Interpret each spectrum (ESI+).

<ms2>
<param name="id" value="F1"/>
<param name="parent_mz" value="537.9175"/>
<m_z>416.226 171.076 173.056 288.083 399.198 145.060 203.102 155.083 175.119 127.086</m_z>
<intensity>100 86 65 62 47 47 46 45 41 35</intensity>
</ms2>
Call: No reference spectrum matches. Formula: undetermined. Small ions: 173.056 C6H9N2O4+, 171.076 C7H11N2O3+. Elutes at 3.6 min.

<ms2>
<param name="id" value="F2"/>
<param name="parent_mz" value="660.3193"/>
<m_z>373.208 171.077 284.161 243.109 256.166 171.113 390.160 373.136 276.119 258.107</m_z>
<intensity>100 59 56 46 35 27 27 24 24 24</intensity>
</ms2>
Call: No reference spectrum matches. Formula: undetermined. Small ions: 171.113 C8H15N2O2+. Elutes at 3.7 min.

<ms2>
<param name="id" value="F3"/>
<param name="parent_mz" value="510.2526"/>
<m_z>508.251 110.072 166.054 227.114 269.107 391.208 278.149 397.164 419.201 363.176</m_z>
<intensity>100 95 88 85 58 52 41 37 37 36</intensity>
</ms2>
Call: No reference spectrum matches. Formula: undetermined. Elutes at 3.9 min.

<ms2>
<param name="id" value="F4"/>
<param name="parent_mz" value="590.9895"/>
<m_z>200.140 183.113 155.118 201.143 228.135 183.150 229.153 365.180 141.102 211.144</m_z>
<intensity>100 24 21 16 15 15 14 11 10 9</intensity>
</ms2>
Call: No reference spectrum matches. Formula: undetermined. Small ions: 155.118 C8H15N2O+, 141.102 C7H13N2O+. Elutes at 5.5 min.

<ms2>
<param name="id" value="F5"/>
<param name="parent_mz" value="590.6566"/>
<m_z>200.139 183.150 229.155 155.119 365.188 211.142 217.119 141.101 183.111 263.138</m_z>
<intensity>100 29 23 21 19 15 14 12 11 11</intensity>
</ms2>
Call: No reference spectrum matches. Formula: undetermined. Small ions: 155.119 C8H15N2O+. Elutes at 5.6 min.

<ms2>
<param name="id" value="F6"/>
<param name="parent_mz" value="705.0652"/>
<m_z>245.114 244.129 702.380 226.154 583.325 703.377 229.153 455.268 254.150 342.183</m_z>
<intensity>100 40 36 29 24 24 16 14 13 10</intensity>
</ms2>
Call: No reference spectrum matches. Formula: undetermined. Elutes at 5.7 min.

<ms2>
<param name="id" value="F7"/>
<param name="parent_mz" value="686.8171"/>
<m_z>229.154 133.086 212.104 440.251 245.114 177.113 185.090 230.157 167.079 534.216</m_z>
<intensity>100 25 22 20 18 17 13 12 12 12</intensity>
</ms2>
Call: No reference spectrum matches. Formula: undetermined. Small ions: 133.086 C6H13O3+. Possible markers: 133.086 (polyethylene glycol unit). Elutes at 6.5 min.

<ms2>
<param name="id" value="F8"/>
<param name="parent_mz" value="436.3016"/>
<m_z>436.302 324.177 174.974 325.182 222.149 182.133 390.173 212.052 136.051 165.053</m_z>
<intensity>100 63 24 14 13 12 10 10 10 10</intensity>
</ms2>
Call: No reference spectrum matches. Formula: undetermined. Elutes at 9.6 min.

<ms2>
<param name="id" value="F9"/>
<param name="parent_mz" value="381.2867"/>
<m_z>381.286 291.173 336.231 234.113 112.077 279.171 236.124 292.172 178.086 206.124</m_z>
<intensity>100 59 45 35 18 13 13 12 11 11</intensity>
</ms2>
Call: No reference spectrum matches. Formula: undetermined. Elutes at 9.8 min.

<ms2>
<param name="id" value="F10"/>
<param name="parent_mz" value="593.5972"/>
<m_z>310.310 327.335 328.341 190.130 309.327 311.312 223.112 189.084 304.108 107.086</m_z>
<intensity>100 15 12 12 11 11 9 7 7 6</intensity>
<label>"C20H40NO+" "" "" "" "C20H41N2+" "" "" "" "" "C8H11+"</label>
</ms2>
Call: Ion formula probably C38H77N2O2+. This spectrum alone may not be enough to confirm it. Estimated probability 0.78. Elutes at 11.1 min.
Chance of each structure for C38H76N2O2 [M+H]+: 0.52 CCCCCCCCCCCCCCCCCC(=O)NCCNC(=O)CCCCCCCCCCCCCCCCC | 0.03 N-(2-aminoethyl)-N-octadecanoyloctadecanamide, CCCCCCCCCCCCCCCCCC(=O)N(CCN)C(=O)CCCCCCCCCCCCCCCCC | 0.45 something else

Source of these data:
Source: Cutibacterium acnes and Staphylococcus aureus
Mass spectrometer: maXis
Extract: methanol-water (4:1)
Method: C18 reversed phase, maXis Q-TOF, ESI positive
Medium: BHI with XAD16
Strain: KPA171202 and JE2
Material: culture XAD16 extract
Treatment: coculture
Setting: anaerobic
Study: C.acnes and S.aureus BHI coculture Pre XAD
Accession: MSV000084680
